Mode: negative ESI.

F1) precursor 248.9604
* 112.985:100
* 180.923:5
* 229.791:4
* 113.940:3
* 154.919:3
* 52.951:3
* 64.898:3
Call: Likely salt cluster ion: C4H4O8Na3-. A better scan would help confirm this. Retention 8.8 min.

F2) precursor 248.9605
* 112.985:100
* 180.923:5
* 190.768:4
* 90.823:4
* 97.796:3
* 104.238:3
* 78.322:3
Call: Likely salt cluster ion: C4H4O8Na3-. A better scan would help confirm this. Retention 9.0 min.

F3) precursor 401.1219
* 401.122:100 precursor
* 248.068:40 C11H10N3O4-
* 152.046:17 C6H6N3O2-
* 206.056:10 C9H8N3O3-
* 137.034:8 C6H5N2O2-
* 122.024:6 C6H4NO2-
* 177.030:5 C8H5N2O3-
* 151.050:4
* 189.030:4 C9H5N2O3-
* 194.056:4 C8H8N3O3-
* 110.023:3
* 193.050:3 C10H9O4-
* 177.066:3 C9H9N2O2-
Call: Tentative composition C17H17N6O6-. Retention 9.0 min.

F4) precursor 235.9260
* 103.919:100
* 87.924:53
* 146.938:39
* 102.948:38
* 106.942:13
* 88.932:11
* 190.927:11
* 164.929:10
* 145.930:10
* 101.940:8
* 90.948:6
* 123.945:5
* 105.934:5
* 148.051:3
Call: Likely inorganic or metal-containing ion. Retention 9.0 min.

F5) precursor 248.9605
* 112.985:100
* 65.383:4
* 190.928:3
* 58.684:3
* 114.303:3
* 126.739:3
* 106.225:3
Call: Likely salt cluster ion: C4H4O8Na3-. A better scan would help confirm this. Retention 9.1 min.

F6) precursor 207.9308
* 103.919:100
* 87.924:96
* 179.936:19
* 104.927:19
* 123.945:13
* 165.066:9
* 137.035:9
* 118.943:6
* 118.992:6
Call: Likely inorganic or metal-containing ion. Retention 9.2 min.

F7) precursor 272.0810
* 236.104:100 C11H14N3O3- (loss of HCl)
* 137.035:17 C6H5N2O2-
* 193.097:3
* 152.046:3
* 182.815:2
* 228.868:2
* 214.766:2
* 71.057:2
Call: Likely formula C11H15N3O3 ([M+Cl]-, ion C11H15ClN3O3-). Another ion of the same compound would help confirm this. Retention 9.2 min.

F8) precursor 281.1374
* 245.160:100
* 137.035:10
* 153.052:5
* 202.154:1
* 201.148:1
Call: Losses from the precursor: HCl to 245.160. Retention 9.2 min.

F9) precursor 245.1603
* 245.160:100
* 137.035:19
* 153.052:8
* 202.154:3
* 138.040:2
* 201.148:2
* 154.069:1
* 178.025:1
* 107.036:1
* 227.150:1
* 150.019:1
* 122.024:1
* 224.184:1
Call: Losses from the precursor: HNCO to 202.154. Retention 9.3 min.

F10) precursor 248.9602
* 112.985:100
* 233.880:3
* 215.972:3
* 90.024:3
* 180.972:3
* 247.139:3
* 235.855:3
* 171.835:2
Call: Likely inorganic or metal-containing ion. Retention 9.3 min.

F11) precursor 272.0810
* 236.104:100 C11H14N3O3- (loss of HCl)
* 152.046:10 C6H6N3O2-
* 137.035:8 C6H5N2O2-
* 55.820:4
* 60.722:4
Call: Likely formula C11H15N3O3 ([M+Cl]-, ion C11H15ClN3O3-). Likely class: Benzene and substituted derivatives. Another ion of the same compound would help confirm this. Retention 9.4 min.

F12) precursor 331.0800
* 137.035:100 C6H5N2O2- (*Nc1ccc([N+](=O)[O-])cc1)
* 122.024:47 C6H4NO2- (*c1ccc([N+](=O)[O-])cc1)
* 178.025:11 C7H4N3O3- (*C(=O)NNc1ccc([N+](=O)[O-])cc1)
* 331.080:11 precursor
* 151.038:10
* 92.026:9 C4H2N3-
* 194.044:9
* 107.036:6 C4H3N4-
* 166.013:6 C7H4NO4-
* 150.018:4 C7H4NO3-
* 108.020:3
* 95.012:2
* 286.869:2
Call: Likely 1,3-bis(4-nitroanilino)urea, O=C(NNc1ccc([N+](=O)[O-])cc1)NNc1ccc([N+](=O)[O-])cc1 (C13H12N6O5, [M-H]-). Retention 9.4 min.
Candidates for C13H12N6O5 [M-H]-, with the chance of each: 1,3-bis(4-nitroanilino)urea, O=C(NNc1ccc([N+](=O)[O-])cc1)NNc1ccc([N+](=O)[O-])cc1 0.72 | other 0.28

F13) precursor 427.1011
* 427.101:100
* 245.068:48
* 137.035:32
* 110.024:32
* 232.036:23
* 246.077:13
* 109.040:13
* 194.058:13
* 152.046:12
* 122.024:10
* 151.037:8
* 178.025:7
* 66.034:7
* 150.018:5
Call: Not annotated. Retention 9.5 min.

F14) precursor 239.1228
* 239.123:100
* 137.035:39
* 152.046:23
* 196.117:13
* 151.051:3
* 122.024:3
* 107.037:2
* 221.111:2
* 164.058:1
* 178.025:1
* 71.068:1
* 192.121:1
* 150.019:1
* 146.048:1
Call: Losses from the precursor: HNCO to 196.117. Retention 9.5 min.

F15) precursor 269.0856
* 269.086:100 precursor
* 205.123:16 C13H17O2- (loss of O2S)
* 155.988:2 C6H4O3S-•
* 108.021:1
* 93.033:1
Call: Likely 4-heptanoylbenzenesulfonic acid, CCCCCCC(=O)c1ccc(S(=O)(=O)O)cc1 (C13H18O4S, [M-H]-). Retention 9.5 min.
Candidates for C13H18O4S [M-H]-, with the chance of each: 4-heptanoylbenzenesulfonic acid, CCCCCCC(=O)c1ccc(S(=O)(=O)O)cc1 0.79 | other 0.21

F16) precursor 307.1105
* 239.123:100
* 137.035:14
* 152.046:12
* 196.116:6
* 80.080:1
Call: Unassigned. Retention 9.5 min.

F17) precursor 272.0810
* 236.104:100 C11H14N3O3- (loss of HCl)
* 137.035:11 C6H5N2O2-
* 152.045:10 C6H6N3O2-
* 92.976:6
Call: Likely formula C11H16ClN3O3 ([M-H]-, ion C11H15ClN3O3-). A better scan would help confirm this. Retention 9.6 min.

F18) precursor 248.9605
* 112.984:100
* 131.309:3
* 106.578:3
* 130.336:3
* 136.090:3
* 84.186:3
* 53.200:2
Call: Likely salt cluster ion: C4H4O8Na3-. A better scan would help confirm this. Retention 9.7 min.

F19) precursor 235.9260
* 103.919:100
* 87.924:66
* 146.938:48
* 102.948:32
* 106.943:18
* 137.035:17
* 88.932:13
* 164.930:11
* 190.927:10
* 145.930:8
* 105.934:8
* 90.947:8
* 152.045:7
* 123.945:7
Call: Likely inorganic or metal-containing ion. Retention 9.7 min.

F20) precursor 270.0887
* 270.089:100 precursor
* 122.024:34 C6H4NO2- (*c1ccc([N+](=O)[O-])cc1)
* 178.025:32 C7H4N3O3- (*C(=O)NNc1ccc([N+](=O)[O-])cc1)
* 152.046:29 C6H6N3O2- (*NNc1ccc([N+](=O)[O-])cc1)
* 137.035:29 C6H5N2O2- (*Nc1ccc([N+](=O)[O-])cc1)
* 150.019:21 C7H4NO3-
* 227.082:18 C13H11N2O2- (loss of HNCO)
* 132.045:10 C8H6NO- (*NC(=O)Cc1ccccc1)
* 117.033:6 C8H5O- (*C(=O)Cc1ccccc1)
* 92.026:5 C4H2N3-
* 133.052:3
* 166.013:2
* 108.020:2 C4H2N3O-
* 107.036:1
Call: Likely N'-(4-nitrophenyl)-2-phenylacetohydrazide, O=C(Cc1ccccc1)NNc1ccc([N+](=O)[O-])cc1 (C14H13N3O3, [M-H]-). Retention 9.9 min.
Candidates for C14H13N3O3 [M-H]-, with the chance of each: N'-(4-nitrophenyl)-2-phenylacetohydrazide, O=C(Cc1ccccc1)NNc1ccc([N+](=O)[O-])cc1 0.74 | other 0.26

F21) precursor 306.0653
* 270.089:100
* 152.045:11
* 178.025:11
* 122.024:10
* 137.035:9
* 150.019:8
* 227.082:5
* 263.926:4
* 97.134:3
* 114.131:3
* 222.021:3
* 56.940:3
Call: Tentative composition C14H13ClN3O3-. Another ion of the same compound would help confirm this. Retention 9.9 min.

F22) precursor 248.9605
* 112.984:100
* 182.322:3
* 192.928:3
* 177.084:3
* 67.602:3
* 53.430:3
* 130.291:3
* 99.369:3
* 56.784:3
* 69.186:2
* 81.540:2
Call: Likely salt cluster ion: C4H4O8Na3-. A better scan would help confirm this. Retention 9.9 min.

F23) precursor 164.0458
* 146.035:100 C7H4N3O- (loss of H2O)
* 164.046:35 precursor
* 137.035:32 C6H5N2O2- (loss of HCN)
* 116.037:17
* 122.024:12 C6H4NO2- (loss of CH2N2)
* 133.040:10
* 136.931:8
* 119.024:8
* 132.032:7
* 136.027:6
* 96.968:5
* 91.029:4
* 92.037:4
* 96.959:4
Call: Tentative composition C7H6N3O2-. Likely class: Benzene and substituted derivatives. Retention 10.1 min.

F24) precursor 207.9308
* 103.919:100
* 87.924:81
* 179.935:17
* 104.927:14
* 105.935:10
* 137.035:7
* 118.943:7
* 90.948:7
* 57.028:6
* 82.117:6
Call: Likely inorganic or metal-containing ion. Retention 10.2 min.

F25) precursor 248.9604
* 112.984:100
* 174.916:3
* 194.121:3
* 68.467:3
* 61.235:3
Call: Likely inorganic or metal-containing ion. A better scan would help confirm this. Retention 10.3 min.

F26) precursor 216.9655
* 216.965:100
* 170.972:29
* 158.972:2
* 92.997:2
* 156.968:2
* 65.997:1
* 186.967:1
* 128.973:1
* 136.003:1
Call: Likely formula C6H3ClN2O5 ([M-H]-, ion C6H2ClN2O5-). Retention 10.3 min.

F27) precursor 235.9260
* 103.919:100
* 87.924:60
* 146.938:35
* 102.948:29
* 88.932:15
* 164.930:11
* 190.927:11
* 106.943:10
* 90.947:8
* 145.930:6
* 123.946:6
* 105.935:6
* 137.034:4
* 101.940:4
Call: Likely inorganic or metal-containing ion. Retention 10.4 min.

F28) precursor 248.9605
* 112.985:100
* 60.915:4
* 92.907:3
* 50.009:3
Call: Likely inorganic or metal-containing ion. Retention 10.5 min.

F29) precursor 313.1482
* 313.148:100 precursor
* 199.007:13 C8H7O4S-
* 295.138:3
* 200.015:1
* 262.044:1
* 250.265:1
* 250.301:1
Call: Tentative composition C16H25O4S-. Retention 10.6 min.

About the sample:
Species: Homo sapiens
MS platform: Thermo Q Exactive HF hybrid Orbitrap
Study design: Targeted LC-MS/MS of short chain fatty acids in stool from children at high risk of peanut allergy. Stool was sampled in infancy and again in mid-childhood, and children were grouped by whether they developed peanut allergy by mid-childhood.
Material: stool
Method: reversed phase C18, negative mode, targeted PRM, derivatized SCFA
Clinical group: peanut allergy
Time: infancy
This injection: treatment: peanut allergy_infant
Study: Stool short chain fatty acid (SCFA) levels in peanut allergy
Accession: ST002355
